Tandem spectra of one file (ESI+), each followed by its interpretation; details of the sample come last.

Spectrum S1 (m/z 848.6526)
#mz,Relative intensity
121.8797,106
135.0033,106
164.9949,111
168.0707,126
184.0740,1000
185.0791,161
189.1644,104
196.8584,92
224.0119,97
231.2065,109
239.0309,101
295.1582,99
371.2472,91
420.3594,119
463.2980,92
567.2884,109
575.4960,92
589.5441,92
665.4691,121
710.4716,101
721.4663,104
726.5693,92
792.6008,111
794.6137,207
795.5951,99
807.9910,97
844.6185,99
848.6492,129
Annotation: Tentative composition C48H92NNaO7P+. Another ion of the same compound would help confirm this. Elutes at 7.8 min.
Peaks:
  189.1644 = C14H21+
  848.6492 = precursor

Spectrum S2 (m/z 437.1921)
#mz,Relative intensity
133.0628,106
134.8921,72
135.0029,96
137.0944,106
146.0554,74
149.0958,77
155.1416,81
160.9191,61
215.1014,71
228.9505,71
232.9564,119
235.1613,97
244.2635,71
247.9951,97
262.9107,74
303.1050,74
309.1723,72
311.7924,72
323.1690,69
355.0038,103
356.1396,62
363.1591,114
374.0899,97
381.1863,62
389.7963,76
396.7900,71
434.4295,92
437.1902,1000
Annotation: Tentative composition C24H30NaO6+. Elutes at 5.8 min.

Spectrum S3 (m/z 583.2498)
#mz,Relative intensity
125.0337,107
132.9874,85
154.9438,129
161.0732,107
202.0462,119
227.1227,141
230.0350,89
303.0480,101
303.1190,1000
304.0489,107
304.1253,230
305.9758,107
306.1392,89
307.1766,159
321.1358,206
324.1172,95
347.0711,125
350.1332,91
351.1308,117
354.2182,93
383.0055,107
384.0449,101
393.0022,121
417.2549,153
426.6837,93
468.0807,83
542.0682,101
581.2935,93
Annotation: Tentative composition C30H40NaO10+. Elutes at 4.4 min.
Peaks:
  202.0462 = C8H10O6+•
  303.1190 = C15H20NaO5+
  307.1766 = C14H27O7+
  347.0711 = C15H16NaO8+
  351.1308 = C14H23O10+
  384.0449 = C17H13NaO9+•

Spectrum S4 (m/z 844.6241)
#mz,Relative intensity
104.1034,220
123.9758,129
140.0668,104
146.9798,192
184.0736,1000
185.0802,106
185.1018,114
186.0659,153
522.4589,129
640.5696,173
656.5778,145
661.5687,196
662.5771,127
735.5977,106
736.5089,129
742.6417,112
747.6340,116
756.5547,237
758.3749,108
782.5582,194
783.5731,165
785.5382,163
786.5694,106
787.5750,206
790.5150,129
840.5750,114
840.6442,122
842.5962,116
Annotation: Tentative composition C48H88NNaO7P+. Another ion of the same compound would help confirm this. Elutes at 8.9 min.
Peaks:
  185.0802 = C9H13O4+

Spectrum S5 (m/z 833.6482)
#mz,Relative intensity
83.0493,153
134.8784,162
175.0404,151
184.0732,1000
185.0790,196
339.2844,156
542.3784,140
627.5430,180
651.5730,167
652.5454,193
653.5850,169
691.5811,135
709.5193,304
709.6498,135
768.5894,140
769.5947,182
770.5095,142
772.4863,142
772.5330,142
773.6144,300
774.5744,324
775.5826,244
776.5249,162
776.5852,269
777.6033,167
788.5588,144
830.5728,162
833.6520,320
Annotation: Mass differences fit C3H9N to 774.5744, C6H12O6 to 653.5850. No confident formula. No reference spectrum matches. Elutes at 9.9 min.

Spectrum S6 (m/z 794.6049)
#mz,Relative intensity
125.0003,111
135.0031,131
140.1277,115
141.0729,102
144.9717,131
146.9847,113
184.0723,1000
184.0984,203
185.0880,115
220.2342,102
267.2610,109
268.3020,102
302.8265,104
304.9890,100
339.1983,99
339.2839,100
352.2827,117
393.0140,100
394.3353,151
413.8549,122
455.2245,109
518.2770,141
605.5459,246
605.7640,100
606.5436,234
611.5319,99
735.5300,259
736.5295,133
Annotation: Probably PC O-38:5, C46H84NO7P, as [M+H]+. Elutes at 7.2 min.
Peaks:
  125.0003 = C2H6O4P+
  146.9847 = C4H4O4P+
  352.2827 = C21H38NO3+
  606.5436 = C38H72NO4+
  735.5300 = C43H76O7P+ (loss of C3H9N)
  736.5295 = C42H75NO7P+ (loss of C4H10)

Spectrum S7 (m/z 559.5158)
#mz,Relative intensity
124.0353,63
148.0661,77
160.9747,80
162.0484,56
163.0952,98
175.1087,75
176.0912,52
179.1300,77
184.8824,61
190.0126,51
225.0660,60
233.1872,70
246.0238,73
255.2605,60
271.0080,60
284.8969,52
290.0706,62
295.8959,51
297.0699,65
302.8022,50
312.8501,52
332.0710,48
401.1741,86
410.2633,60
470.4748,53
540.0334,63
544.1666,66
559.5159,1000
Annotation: Tentative composition C34H68N2NaO2+. Another ion of the same compound would help confirm this. Elutes at 10.4 min.

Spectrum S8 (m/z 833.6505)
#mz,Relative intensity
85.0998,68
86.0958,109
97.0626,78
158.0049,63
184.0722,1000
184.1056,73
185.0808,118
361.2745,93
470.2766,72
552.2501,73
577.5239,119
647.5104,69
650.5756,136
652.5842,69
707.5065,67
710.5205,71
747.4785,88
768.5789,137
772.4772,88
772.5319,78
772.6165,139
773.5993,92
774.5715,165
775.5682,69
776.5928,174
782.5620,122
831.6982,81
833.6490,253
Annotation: Tentatively the lipid SM 44:6;O2 (C49H89N2O6P, [M+H]+). Elutes at 9.4 min.
Peaks:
  86.0958 = C5H12N+
  647.5104 = C35H72N2O6P+
  768.5789 = C48H81O5P+•
  772.6165 = C48H85O5P+•
  773.5993 = C46H82N2O5P+ (loss of C3H8O)
  776.5928 = C46H83NO6P+ (loss of C3H7N)
  833.6490 = precursor

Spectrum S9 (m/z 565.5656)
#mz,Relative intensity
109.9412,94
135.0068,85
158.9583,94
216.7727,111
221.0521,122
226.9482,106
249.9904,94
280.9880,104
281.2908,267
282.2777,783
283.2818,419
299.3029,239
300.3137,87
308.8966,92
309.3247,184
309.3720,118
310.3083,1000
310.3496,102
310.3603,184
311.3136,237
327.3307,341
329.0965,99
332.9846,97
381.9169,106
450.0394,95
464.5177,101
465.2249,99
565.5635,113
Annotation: Tentative composition C36H73N2O2+. Elutes at 10.3 min.

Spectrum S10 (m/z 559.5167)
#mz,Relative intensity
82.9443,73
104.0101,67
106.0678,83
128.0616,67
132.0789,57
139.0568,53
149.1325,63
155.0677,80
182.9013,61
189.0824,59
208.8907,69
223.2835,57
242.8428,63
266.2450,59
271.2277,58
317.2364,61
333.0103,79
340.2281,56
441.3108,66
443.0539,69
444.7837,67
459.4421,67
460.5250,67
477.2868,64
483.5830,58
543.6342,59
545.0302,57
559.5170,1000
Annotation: Tentative composition C34H68N2NaO2+. Another ion of the same compound would help confirm this. Elutes at 10.4 min.

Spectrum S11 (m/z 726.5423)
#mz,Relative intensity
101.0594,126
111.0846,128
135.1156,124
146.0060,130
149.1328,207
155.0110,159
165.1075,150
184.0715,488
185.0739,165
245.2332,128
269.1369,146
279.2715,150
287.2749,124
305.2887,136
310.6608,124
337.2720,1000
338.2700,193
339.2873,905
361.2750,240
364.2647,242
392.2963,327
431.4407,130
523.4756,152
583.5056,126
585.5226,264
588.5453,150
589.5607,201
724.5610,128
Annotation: Tentative composition C41H77NO7P+. Likely class: Glycerophospholipids. Elutes at 9.8 min.
Peaks:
  101.0594 = C5H9O2+
  135.1156 = C10H15+
  149.1328 = C11H17+
  155.0110 = C3H8O5P+
  287.2749 = C21H35+
  337.2720 = C21H37O3+
  338.2700 = C20H36NO3+
  339.2873 = C21H39O3+
  361.2750 = C23H37O3+
  364.2647 = C25H34NO+
  392.2963 = C27H38NO+
  583.5056 = C39H67O3+
  585.5226 = C39H69O3+

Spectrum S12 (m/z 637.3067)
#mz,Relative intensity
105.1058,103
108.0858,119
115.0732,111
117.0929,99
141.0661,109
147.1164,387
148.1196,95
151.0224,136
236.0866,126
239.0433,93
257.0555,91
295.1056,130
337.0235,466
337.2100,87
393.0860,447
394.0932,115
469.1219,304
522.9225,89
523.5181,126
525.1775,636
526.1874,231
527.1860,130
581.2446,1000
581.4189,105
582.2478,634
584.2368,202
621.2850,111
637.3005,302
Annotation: Mass differences fit C4H8 to 581.2446. By mass alone: 147.1164 C11H15+. No confident formula. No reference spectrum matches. Elutes at 8.6 min.

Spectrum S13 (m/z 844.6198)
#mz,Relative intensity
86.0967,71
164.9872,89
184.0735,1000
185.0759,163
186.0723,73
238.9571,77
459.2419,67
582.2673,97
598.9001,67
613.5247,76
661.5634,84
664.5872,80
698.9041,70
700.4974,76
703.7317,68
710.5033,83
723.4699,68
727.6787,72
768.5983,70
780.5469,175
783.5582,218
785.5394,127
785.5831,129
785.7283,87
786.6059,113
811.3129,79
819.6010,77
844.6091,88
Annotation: Tentatively the lipid PC O-42:8 (C50H86NO7P, [M+H]+). Elutes at 9.1 min.
Peaks:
  86.0967 = C5H12N+
  780.5469 = C48H77O6P+•
  783.5582 = C47H78NO6P+•
  785.5831 = C48H82O6P+ (loss of C2H5NO)

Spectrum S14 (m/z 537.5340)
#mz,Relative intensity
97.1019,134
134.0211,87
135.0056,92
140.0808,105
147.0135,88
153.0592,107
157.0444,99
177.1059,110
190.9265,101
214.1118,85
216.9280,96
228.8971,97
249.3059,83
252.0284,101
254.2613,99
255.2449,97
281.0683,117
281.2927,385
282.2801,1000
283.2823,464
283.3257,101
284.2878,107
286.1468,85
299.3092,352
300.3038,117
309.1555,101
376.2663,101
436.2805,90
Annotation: Tentative composition C34H69N2O2+. Elutes at 10.5 min.

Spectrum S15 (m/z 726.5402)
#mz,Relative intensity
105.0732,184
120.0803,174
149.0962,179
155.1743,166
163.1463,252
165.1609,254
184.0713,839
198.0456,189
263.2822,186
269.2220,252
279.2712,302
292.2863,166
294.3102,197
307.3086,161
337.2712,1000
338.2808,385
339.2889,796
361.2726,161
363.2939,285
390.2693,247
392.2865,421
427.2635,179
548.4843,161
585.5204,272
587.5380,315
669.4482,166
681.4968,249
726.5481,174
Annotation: Tentative composition C41H77NO7P+. Likely class: Glycerophospholipids. Elutes at 9.8 min.
Peaks:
  120.0803 = C8H10N+
  149.0962 = C10H13O+
  337.2712 = C21H37O3+
  338.2808 = C17H41NO3P+
  339.2889 = C21H39O3+
  361.2726 = C23H37O3+
  363.2939 = C26H37N+•
  427.2635 = C23H40O5P+
  548.4843 = C38H62NO+
  585.5204 = C39H69O3+
  587.5380 = C39H71O3+
  726.5481 = precursor

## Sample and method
Organism or sample type: Homo sapiens
MS platform: maXis
Preparation in this study: Sputum thawed, extracted with ethyl acetate/methanol or ethanol, diluted in methanol with ampicillin standard; UPLC Kinetex C18 column, 0.1% formic acid water/acetonitrile gradient, Bruker maXis impact qTOF.
Material: mouth rinse
Method: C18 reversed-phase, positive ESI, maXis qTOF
Dataset: Cross Sectional CF Sputum Samples
Keywords: cystic fibrosis, sputum
